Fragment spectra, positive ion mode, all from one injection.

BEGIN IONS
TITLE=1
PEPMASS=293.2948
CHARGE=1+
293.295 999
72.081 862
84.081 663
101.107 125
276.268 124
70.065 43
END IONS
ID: [M+H]+ of C19H36N2; best candidate, uncertain: CC(C)=CCCC(C)=CCCC(C)=CCNCCCCN. RT 3.7 min.
Peak assignments: 293.295: precursor; 276.268: C19H34N+; 101.107: C5H13N2+; 84.081: C5H10N+; 72.081: C4H10N+; 70.065: C4H8N+
Possible structures for C19H36N2 [M+H]+ (probability): 0.66 CC(C)=CCCC(C)=CCCC(C)=CCNCCCCN; 0.34 something else

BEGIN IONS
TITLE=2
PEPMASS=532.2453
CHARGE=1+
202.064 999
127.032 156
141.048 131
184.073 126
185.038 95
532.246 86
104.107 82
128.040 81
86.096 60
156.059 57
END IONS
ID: Small ions: 104.107 C5H14NO+, 86.096 C5H12N+. No confident formula. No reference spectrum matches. RT 3.9 min.

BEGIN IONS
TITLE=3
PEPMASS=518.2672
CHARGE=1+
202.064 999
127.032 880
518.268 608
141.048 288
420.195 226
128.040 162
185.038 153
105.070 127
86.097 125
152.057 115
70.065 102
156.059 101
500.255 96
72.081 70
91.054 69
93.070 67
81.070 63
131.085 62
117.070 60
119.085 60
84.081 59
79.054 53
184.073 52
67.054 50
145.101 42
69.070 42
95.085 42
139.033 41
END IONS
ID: Small ions: 119.085 C9H11+, 117.070 C9H9+, 105.070 C8H9+, 93.070 C7H9+, 91.054 C7H7+, 86.097 C5H12N+, 84.081 C5H10N+, 81.070 C6H9+, 79.054 C6H7+, 72.081 C4H10N+, 70.065 C4H8N+, 67.054 C5H7+. Candidate ion formulas, none certain: C27H40N3O5S+ 0.30. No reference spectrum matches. RT 3.7 min.

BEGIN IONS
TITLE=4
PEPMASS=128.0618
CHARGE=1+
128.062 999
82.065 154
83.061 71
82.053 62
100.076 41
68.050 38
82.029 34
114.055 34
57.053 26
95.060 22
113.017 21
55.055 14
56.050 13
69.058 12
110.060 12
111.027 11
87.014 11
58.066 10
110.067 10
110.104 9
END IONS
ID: No confident formula. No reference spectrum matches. RT 3.7 min.

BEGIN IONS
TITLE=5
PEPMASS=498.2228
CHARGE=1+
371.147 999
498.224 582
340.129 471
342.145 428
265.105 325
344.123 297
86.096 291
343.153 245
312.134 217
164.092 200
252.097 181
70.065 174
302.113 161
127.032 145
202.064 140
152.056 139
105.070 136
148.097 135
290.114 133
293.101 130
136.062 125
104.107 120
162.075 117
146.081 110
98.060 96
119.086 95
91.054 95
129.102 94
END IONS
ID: Small ions: 148.097 C6H14NO3+, 146.081 C6H12NO3+, 136.062 C5H6N5+, 129.102 C6H13N2O+, 119.086 C9H11+, 105.070 C8H9+, 104.107 C5H14NO+, 98.060 C5H8NO+, 91.054 C7H7+, 86.096 C5H12N+, 70.065 C4H8N+. Often a marker: 70.065 (proline immonium); isomers are possible. No confident formula. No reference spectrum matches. RT 3.9 min.

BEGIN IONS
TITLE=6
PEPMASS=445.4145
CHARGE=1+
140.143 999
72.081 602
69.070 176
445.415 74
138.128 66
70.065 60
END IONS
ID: [M+H]+ of C29H52N2O; best candidate, uncertain: CC(C)=CCNCCCCN(CC=C(C)C)CC1C(C)=CCC2C(C)(C)C(O)CCC12C. RT 3.8 min.
Peak assignments: 445.415: precursor; 140.143: C9H18N+; 138.128: C9H16N+; 72.081: C4H10N+; 70.065: C4H8N+; 69.070: C5H9+
Possible structures for C29H52N2O [M+H]+ (probability): 0.58 CC(C)=CCNCCCCN(CC=C(C)C)CC1C(C)=CCC2C(C)(C)C(O)CCC12C; 0.42 something else

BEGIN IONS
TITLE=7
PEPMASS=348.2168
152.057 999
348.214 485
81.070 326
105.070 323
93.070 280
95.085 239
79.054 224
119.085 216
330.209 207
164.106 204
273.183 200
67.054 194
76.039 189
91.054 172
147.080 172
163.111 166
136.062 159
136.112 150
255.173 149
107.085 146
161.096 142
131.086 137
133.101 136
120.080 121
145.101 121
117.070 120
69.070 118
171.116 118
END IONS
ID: The ion is C20H30NO4+. RT 3.7 min.
Peak assignments: 348.214: precursor; 171.116: C13H15+; 164.106: C10H14NO+; 163.111: C11H15O+; 161.096: C11H13O+; 147.080: C10H11O+; 145.101: C11H13+; 136.112: C9H14N+; 133.101: C10H13+; 120.080: C8H10N+; 119.085: C9H11+; 117.070: C9H9+; 107.085: C8H11+; 105.070: C8H9+; 95.085: C7H11+; 93.070: C7H9+; 91.054: C7H7+; 81.070: C6H9+; 79.054: C6H7+; 76.039: C2H6NO2+; 69.070: C5H9+; 67.054: C5H7+

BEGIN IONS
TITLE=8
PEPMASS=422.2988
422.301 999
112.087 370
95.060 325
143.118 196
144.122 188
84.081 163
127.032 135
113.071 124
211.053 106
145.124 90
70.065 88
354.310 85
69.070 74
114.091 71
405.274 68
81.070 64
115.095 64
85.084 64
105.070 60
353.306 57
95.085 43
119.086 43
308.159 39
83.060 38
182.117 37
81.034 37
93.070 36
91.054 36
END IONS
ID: Small ions: 143.118 C7H15N2O+, 119.086 C9H11+, 114.091 C6H12NO+, 113.071 C5H9N2O+, 112.087 C5H10N3+, 105.070 C8H9+, 95.085 C7H11+, 95.060 C5H7N2+, 93.070 C7H9+, 91.054 C7H7+, 84.081 C5H10N+, 83.060 C4H7N2+, 81.070 C6H9+, 81.034 C5H5O+, 70.065 C4H8N+, 69.070 C5H9+. Often a marker: 84.081 (lysine or pipecolate immonium), 70.065 (proline immonium); isomers are possible. No confident formula. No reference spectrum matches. RT 3.7 min.

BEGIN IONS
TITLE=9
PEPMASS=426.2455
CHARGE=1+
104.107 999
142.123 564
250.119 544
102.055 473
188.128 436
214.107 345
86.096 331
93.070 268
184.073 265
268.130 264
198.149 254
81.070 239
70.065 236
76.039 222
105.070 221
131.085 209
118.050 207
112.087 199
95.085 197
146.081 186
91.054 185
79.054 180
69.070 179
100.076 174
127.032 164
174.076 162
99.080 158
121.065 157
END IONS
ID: Candidate ion formulas, none certain: C18H32N7O5+ 0.51; C20H37NNaO7+ 0.26. The first would be C18H31N7O5 as [M+H]+. Assuming C18H32N7O5+: assigned ions: 250.119 C12H16N3O3+, 214.107 C10H16NO4+, 198.149 C11H20NO2+, 188.128 C9H18NO3+, 174.076 C7H12NO4+, 146.081 C6H12NO3+, 142.123 C8H16NO+, 121.065 C8H9O+, 118.050 C4H8NO3+, 112.087 C5H10N3+, 105.070 C8H9+, 104.107 C5H14NO+, 102.055 C4H8NO2+, 100.076 C5H10NO+, 99.080 C6H11O+, 95.085 C7H11+, 93.070 C7H9+, 91.054 C7H7+, 86.096 C5H12N+, 81.070 C6H9+, 79.054 C6H7+, 76.039 C2H6NO2+, 70.065 C4H8N+, 69.070 C5H9+. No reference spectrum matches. RT 3.7 min.

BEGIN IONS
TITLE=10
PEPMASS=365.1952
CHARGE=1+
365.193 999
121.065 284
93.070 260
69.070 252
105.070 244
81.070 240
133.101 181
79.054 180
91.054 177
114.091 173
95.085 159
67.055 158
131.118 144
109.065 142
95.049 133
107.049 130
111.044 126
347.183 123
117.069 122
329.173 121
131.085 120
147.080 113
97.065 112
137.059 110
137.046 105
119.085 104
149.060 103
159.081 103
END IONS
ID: Ion C20H29O6+, likely [M+H]+ of C20H28O6; structure open. RT 3.9 min.
Peak assignments: 365.193: precursor; 329.173: C20H25O4+; 159.081: C11H11O+; 149.060: C9H9O2+; 147.080: C10H11O+; 137.059: C8H9O2+; 133.101: C10H13+; 121.065: C8H9O+; 119.085: C9H11+; 117.069: C9H9+; 111.044: C6H7O2+; 109.065: C7H9O+; 107.049: C7H7O+; 105.070: C8H9+; 97.065: C6H9O+; 95.085: C7H11+; 95.049: C6H7O+; 93.070: C7H9+; 91.054: C7H7+; 81.070: C6H9+; 79.054: C6H7+; 69.070: C5H9+; 67.055: C5H7+

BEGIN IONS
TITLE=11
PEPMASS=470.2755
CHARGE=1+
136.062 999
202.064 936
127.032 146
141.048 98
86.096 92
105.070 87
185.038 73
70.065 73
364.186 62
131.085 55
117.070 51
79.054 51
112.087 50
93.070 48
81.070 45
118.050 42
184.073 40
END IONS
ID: Small ions: 136.062 C5H6N5+, 117.070 C9H9+, 112.087 C5H10N3+, 105.070 C8H9+, 86.096 C5H12N+, 79.054 C6H7+, 70.065 C4H8N+. Often a marker: 136.062 (protonated adenine); isomers are possible. No confident formula. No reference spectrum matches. RT 3.8 min.

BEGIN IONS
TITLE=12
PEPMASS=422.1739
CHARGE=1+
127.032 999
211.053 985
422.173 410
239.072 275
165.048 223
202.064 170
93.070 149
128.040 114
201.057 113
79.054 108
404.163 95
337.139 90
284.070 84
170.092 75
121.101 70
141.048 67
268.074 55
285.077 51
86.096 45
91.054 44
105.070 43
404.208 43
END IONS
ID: Candidate ion formulas, none certain: C20H28N3O5S+ 0.87. The first would be C20H27N3O5S as [M+H]+. Assuming C20H28N3O5S+: fragments: 404.163 C20H26N3O4S+, 284.070 C11H14N3O4S+, 268.074 C11H14N3O3S+, 170.092 C7H12N3O2+, 165.048 C8H9N2S+, 141.048 C6H9N2S+, 127.032 C5H7N2S+, 121.101 C9H13+, 105.070 C8H9+, 93.070 C7H9+, 91.054 C7H7+, 86.096 C5H12N+, 79.054 C6H7+. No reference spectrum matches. RT 3.8 min.

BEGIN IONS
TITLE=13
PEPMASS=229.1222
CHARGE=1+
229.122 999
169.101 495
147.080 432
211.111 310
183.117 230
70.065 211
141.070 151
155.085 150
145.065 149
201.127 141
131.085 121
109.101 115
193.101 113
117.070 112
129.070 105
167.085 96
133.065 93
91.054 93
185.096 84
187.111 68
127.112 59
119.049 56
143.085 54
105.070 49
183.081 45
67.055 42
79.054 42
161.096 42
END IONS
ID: Precursor loses H2O to 211.111, CO to 201.127, CH2O2 to 183.117, C2H4O2 to 169.101. Small ions: 169.101 C13H13+, 155.085 C12H11+, 143.085 C11H11+, 141.070 C11H9+, 129.070 C10H9+, 117.070 C9H9+, 109.101 C8H13+, 105.070 C8H9+, 91.054 C7H7+, 79.054 C6H7+, 70.065 C4H8N+, 67.055 C5H7+. Often a marker: 91.054 (benzyl or tropylium), 70.065 (proline immonium); isomers are possible. No confident formula. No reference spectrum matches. RT 3.9 min.

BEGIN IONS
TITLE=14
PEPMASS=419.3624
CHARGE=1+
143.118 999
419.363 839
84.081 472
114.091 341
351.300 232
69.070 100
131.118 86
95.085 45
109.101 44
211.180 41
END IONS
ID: Ion C26H47N2O2+, likely [M+H]+ of C26H46N2O2; structure open. RT 3.7 min.
Peak assignments: 419.363: precursor; 351.300: C21H39N2O2+; 211.180: C12H23N2O+; 143.118: C7H15N2O+; 131.118: C6H15N2O+; 114.091: C6H12NO+; 109.101: C8H13+; 95.085: C7H11+; 84.081: C5H10N+; 69.070: C5H9+

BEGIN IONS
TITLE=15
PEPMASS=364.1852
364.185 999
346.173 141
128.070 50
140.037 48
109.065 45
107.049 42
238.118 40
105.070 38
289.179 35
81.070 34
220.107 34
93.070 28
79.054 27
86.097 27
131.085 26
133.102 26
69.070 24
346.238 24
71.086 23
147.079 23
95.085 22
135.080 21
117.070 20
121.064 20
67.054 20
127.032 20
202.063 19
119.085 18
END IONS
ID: Small ions: 128.070 C6H10NO2+, 121.064 C8H9O+, 119.085 C9H11+, 117.070 C9H9+, 109.065 C7H9O+, 107.049 C7H7O+, 105.070 C8H9+, 95.085 C7H11+, 93.070 C7H9+, 86.097 C5H12N+, 81.070 C6H9+, 79.054 C6H7+, 71.086 C5H11+, 69.070 C5H9+, 67.054 C5H7+. Often a marker: 86.097 (leucine or isoleucine immonium); isomers are possible. No confident formula. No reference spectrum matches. RT 3.8 min.

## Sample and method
Source given for the study: environmental samples
Mass spectrometer: Q Exactive
Study design: Environmental samples from many habitats (soil, sediment, water, plants, animals) contributed to the Earth Microbiome Project were profiled by untargeted LC-MS/MS. The design is a cross-habitat survey without a single intervention; blanks and QC mixes are included.
Preparation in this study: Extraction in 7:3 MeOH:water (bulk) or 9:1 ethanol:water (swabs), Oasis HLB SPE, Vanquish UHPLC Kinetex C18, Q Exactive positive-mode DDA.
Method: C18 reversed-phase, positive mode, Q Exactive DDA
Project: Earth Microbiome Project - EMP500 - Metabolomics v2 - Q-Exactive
